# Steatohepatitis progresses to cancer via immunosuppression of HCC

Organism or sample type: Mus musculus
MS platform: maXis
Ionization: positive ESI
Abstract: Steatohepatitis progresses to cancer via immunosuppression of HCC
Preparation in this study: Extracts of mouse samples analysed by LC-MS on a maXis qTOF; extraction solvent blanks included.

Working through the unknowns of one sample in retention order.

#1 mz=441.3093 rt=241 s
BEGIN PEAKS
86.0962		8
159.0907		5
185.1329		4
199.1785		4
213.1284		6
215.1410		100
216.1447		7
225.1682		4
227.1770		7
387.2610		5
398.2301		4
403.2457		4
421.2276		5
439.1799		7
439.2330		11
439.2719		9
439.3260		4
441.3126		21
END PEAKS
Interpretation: Best ion formula, uncertain: C22H41N4O5+. A better scan would help confirm this. Confidence 0.81.
Peak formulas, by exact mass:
- 86.0962 = C5H12N+
- 185.1329 = C14H17+
- 213.1284 = C15H17O+
- 215.1410 = C10H19N2O3+
- 227.1770 = C12H23N2O2+
- 387.2610 = C18H35N4O5+ loss of C4H6
- 441.3126 = C22H41N4O5+ (precursor)

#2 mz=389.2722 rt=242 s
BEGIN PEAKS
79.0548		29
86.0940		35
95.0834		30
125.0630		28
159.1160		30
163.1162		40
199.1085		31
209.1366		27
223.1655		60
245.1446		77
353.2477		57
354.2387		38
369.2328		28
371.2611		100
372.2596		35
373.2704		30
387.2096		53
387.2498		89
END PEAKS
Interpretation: Neutral losses: H2O to 371.2611. Low-mass fragments fit 79.0548 C6H7+. Formula: undetermined. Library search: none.

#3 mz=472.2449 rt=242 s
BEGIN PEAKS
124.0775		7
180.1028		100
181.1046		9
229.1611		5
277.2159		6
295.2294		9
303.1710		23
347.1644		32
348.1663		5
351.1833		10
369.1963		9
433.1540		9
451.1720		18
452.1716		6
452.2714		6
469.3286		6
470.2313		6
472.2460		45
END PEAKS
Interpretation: Best ion formula, uncertain: C25H34N3O6+. Confidence 0.51.
Peak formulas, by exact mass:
- 124.0775 = C7H10NO+
- 180.1028 = C10H14NO2+
- 229.1611 = C16H21O+
- 303.1710 = C17H23N2O3+
- 351.1833 = C19H27O6+
- 472.2460 = C25H34N3O6+ (precursor)
